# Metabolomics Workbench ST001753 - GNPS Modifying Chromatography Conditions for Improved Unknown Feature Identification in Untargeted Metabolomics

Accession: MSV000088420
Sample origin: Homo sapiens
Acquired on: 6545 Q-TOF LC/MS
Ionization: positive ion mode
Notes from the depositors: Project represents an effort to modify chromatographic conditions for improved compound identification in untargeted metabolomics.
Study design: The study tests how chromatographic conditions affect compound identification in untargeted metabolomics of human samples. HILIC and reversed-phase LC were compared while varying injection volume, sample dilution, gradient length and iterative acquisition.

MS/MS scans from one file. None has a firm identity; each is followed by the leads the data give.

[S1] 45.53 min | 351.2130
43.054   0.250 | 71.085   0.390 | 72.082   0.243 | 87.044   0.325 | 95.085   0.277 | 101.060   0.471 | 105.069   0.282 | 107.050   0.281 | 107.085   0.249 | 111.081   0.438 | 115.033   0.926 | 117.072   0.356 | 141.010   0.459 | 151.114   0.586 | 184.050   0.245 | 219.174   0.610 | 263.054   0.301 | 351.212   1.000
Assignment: Small ions: 107.085 C8H11+, 87.044 C4H7O2+.

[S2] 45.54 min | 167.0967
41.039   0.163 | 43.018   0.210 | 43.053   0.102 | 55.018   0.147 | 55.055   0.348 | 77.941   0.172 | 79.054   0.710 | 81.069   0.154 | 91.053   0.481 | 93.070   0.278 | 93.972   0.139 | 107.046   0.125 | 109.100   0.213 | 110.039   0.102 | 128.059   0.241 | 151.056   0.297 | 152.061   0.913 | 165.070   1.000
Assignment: No confident match or formula.

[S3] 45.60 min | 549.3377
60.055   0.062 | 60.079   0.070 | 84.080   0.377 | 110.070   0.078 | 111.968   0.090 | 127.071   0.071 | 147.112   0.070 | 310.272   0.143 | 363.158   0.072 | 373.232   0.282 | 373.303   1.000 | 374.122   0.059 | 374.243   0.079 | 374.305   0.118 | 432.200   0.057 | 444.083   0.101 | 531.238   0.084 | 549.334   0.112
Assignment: Small ions: 147.112 C6H15N2O2+, 84.080 C5H10N+. Possible markers: 84.080 (lysine or pipecolate immonium).

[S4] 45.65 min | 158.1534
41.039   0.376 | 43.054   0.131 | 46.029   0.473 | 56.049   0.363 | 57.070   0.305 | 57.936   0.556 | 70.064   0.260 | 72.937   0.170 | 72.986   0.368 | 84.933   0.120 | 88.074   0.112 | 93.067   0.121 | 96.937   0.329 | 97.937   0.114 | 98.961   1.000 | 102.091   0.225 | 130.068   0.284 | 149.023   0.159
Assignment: Losses from the precursor: C4H8 to 102.091. Small ions: 56.049 C3H6N+, 43.054 C3H7+, 41.039 C3H5+.

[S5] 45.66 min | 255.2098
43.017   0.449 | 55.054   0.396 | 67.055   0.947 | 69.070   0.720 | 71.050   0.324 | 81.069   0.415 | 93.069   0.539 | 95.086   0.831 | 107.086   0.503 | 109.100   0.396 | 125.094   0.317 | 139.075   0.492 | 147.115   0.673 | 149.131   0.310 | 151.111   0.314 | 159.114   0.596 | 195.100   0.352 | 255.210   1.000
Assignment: Small ions: 95.086 C7H11+, 81.069 C6H9+, 69.070 C5H9+, 55.054 C4H7+, 43.017 C2H3O+.

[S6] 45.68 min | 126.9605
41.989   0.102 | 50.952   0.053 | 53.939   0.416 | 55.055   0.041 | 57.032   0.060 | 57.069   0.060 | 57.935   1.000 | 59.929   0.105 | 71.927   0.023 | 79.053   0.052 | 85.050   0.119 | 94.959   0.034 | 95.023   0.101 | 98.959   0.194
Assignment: Likely inorganic or metal-containing ion.

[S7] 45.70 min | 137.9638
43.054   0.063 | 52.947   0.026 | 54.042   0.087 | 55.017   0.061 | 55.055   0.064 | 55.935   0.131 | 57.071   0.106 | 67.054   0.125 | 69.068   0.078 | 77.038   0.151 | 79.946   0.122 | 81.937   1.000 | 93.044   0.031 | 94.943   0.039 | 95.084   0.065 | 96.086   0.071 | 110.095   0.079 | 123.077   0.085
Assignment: Unknown.

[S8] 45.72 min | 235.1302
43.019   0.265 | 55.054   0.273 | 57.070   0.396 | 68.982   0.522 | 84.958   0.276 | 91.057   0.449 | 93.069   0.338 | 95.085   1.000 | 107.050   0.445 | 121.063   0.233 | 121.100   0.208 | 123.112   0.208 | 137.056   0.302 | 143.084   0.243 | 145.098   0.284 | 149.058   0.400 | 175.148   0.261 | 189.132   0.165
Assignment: Ion formula probably C12H20NaO3+.

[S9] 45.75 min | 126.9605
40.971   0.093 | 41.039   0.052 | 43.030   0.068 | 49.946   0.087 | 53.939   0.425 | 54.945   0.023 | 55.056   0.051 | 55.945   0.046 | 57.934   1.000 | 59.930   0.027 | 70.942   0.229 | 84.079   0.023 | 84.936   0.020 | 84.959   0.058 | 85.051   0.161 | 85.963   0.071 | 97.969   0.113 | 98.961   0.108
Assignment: Likely inorganic or metal-containing ion.

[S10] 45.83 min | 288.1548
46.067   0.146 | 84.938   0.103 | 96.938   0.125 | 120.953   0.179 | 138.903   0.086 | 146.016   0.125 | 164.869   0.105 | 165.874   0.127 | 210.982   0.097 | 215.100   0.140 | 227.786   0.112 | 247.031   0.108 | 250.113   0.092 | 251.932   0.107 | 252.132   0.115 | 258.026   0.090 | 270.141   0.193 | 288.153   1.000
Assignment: Losses from the precursor: 2 H2O to 252.132.

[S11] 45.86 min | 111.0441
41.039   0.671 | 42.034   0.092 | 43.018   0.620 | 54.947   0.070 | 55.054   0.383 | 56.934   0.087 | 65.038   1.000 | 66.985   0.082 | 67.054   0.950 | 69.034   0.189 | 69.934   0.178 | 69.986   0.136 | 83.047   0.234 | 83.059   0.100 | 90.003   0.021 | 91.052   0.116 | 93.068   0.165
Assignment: C6H7O2+; most likely C6H6O2 as [M+H]+. No structure assigned.
Annotated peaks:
- 69.034: C4H5O+ (loss of C2H2O)
- 67.054: C5H7+ (loss of CO2)
- 65.038: C5H5+ (loss of CH2O2)
- 55.054: C4H7+ (loss of C2O2)
- 43.018: C2H3O+ (loss of C4H4O)
- 41.039: C3H5+ (loss of C3H2O2)

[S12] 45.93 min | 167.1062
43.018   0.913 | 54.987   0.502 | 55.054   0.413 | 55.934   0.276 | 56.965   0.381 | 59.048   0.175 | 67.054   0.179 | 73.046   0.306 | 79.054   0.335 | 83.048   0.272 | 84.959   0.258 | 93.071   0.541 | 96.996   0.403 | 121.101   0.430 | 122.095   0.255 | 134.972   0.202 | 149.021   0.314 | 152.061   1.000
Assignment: Ion formula probably C10H15O2+. This scan alone may not settle the call. Some main peaks are unassigned, so the spectrum may be mixed.

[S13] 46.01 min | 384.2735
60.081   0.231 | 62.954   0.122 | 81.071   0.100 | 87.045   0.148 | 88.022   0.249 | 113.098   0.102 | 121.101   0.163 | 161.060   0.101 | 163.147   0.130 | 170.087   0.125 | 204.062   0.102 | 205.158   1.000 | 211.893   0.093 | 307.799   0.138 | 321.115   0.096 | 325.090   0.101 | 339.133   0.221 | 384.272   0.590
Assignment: Small ions: 121.101 C9H13+, 60.081 C3H10N+.

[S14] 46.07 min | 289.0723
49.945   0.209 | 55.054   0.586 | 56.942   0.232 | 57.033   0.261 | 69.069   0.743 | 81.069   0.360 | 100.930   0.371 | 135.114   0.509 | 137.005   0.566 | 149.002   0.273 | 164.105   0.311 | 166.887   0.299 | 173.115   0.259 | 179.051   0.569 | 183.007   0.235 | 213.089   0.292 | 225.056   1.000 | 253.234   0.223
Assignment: Losses from the precursor: CH2O2 + H2O to 225.056. Small ions: 55.054 C4H7+.

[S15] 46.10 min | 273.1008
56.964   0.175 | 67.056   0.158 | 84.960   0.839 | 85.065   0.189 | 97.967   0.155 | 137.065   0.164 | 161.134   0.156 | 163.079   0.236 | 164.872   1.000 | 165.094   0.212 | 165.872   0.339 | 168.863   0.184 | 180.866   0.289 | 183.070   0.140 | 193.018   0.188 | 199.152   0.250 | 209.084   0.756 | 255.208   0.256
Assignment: Losses from the precursor: CH2O2 + H2O to 209.084. Small ions: 85.065 C5H9O+.

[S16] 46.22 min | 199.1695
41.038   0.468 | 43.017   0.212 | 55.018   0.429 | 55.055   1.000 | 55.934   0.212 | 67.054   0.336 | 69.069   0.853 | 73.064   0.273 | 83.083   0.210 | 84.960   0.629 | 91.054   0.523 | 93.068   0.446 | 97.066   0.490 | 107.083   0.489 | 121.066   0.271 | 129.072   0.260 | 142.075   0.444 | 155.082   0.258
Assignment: Ion formula probably C12H23O2+.

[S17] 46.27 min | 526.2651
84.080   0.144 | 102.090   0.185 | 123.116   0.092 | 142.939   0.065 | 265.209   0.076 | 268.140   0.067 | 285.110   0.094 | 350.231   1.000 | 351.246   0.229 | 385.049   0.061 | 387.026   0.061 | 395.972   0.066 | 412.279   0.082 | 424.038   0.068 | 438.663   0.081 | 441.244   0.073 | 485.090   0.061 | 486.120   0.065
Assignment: Ion formula probably C26H40NO10+.

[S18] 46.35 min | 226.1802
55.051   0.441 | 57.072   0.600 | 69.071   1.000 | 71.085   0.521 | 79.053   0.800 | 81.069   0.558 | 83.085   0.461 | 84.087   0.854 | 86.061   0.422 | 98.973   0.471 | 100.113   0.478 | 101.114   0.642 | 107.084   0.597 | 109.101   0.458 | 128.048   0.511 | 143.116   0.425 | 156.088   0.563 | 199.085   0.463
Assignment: Ion formula C13H24NO2+; adduct and structure open.

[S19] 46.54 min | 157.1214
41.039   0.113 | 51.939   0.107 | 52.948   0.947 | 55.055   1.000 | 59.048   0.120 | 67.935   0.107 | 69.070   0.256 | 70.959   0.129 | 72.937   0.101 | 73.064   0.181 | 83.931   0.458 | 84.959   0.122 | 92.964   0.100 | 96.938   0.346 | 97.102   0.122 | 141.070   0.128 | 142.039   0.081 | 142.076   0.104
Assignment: Small ions: 69.070 C5H9+, 55.055 C4H7+.

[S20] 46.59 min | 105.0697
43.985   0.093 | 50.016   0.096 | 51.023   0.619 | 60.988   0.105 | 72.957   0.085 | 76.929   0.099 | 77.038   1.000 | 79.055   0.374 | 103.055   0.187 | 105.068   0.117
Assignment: Ion formula probably C8H9+. The call may need more than this one scan.
Annotated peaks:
- 79.055: C6H7+ (loss of C2H2)
- 77.038: C6H5+ (loss of C2H4)
- 51.023: C4H3+ (loss of C4H6)

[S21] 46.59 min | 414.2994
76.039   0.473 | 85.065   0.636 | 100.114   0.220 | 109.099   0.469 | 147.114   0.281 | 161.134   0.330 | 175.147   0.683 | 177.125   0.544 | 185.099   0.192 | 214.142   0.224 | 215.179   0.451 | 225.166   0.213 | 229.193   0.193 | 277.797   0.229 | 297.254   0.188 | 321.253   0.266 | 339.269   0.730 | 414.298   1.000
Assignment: Ion formula C26H40NO3+; adduct and structure open.

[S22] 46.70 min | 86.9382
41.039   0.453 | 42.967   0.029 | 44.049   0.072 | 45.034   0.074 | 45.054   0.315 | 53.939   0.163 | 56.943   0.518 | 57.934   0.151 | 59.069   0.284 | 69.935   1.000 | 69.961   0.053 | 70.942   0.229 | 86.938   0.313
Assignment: Unassigned.

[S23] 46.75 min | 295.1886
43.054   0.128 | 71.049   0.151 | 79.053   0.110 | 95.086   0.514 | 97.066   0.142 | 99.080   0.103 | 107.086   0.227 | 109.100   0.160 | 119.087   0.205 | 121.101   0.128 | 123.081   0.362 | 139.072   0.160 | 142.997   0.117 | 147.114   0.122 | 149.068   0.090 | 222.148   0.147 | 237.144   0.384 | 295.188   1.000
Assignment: Small ions: 123.081 C8H11O+, 121.101 C9H13+, 107.086 C8H11+, 71.049 C4H7O+, 43.054 C3H7+.

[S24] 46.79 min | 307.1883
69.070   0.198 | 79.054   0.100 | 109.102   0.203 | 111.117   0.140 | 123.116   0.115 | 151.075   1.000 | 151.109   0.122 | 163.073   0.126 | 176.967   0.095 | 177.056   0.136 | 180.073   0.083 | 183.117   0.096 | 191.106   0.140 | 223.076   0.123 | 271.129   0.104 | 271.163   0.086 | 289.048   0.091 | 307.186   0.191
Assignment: Small ions: 111.117 C8H15+, 79.054 C6H7+, 69.070 C5H9+.

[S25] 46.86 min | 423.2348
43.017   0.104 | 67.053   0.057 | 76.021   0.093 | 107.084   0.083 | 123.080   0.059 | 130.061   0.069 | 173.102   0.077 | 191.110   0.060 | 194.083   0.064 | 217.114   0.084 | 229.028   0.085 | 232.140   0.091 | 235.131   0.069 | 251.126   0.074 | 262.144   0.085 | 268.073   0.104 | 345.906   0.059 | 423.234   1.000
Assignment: Small ions: 123.080 C8H11O+, 43.017 C2H3O+.
